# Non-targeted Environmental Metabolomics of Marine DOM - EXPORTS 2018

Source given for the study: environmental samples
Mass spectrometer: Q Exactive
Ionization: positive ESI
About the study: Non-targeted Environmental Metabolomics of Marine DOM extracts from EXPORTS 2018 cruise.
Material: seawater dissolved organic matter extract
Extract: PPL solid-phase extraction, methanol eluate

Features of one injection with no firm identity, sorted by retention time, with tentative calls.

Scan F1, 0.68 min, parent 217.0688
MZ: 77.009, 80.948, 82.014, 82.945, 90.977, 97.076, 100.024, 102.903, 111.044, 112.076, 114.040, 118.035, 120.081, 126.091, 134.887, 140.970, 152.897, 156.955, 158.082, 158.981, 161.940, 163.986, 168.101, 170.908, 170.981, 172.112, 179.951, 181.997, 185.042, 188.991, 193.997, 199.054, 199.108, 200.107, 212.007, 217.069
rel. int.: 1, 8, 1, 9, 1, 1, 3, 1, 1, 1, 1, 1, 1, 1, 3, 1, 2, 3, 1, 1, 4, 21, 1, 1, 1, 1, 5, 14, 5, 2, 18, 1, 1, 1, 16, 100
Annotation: Likely inorganic or metal-containing ion. A better scan would help confirm this. Confidence 0.78.

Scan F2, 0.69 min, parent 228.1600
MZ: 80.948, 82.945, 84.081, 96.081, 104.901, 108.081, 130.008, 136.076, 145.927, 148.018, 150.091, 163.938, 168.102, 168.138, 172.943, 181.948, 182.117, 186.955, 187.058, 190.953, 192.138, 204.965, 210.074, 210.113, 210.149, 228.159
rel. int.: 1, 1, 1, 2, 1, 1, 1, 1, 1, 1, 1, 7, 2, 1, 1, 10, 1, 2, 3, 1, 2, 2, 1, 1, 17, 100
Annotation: Tentative composition C12H22NO3+. Another ion of the same compound would help confirm this.

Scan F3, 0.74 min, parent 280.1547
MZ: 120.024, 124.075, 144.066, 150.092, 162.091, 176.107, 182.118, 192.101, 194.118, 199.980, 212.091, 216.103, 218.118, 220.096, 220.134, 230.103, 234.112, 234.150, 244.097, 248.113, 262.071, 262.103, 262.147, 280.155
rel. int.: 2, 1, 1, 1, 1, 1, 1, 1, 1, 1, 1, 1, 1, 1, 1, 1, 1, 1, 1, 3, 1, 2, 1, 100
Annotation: Fragments: 234.112 C13H16NO3+, 194.118 C11H16NO2+, 182.118 C10H16NO2+. Tentative composition C15H22NO4+. Confidence 0.73.

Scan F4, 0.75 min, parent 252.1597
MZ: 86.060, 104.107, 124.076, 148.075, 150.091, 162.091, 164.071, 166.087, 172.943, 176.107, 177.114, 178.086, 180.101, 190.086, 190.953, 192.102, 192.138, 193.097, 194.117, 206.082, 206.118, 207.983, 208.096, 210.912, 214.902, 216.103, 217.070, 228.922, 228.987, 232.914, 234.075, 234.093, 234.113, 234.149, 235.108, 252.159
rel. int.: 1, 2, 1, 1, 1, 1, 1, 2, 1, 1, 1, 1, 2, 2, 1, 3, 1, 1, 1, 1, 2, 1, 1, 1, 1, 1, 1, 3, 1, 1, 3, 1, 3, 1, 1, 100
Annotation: Tentative composition C14H22NO3+. A better scan would help confirm this. Confidence 0.73.

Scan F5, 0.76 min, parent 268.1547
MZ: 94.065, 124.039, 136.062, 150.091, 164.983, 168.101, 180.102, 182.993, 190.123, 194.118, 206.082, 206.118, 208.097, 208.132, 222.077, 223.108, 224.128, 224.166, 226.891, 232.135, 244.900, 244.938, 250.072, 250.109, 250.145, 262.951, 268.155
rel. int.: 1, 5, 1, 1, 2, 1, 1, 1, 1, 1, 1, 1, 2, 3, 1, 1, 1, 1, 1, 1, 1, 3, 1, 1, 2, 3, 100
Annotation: The ion is C14H22NO4+. A better scan would help confirm this.

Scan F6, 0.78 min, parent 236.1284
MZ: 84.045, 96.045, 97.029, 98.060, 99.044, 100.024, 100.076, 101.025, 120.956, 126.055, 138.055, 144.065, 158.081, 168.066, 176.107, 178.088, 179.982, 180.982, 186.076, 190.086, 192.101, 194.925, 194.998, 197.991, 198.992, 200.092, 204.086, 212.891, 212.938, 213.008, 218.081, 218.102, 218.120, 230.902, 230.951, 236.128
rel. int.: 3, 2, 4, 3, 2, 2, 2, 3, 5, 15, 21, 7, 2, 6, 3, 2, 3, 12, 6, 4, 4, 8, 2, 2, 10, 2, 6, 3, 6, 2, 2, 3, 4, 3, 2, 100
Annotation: The ion is C13H18NO3+. A better scan would help confirm this.

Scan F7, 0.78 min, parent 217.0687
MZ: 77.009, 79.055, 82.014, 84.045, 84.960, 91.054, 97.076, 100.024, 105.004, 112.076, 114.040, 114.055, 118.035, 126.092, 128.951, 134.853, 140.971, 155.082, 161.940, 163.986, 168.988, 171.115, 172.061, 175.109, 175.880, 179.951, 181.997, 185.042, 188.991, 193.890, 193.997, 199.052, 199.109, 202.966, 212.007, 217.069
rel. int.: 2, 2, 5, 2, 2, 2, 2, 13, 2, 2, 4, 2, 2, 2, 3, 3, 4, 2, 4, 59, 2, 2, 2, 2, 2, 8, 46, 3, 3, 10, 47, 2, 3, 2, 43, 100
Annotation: Tentative composition C7H14NaO6+. Another ion of the same compound would help confirm this. Much of the strong signal is not assigned to this ion.

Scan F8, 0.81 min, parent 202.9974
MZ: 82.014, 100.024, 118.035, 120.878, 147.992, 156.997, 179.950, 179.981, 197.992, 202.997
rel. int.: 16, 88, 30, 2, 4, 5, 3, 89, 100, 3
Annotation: Probably not a sample metabolite as such: magnesium adduct ion, MgC4H7N2O4S+. Confidence 0.50.
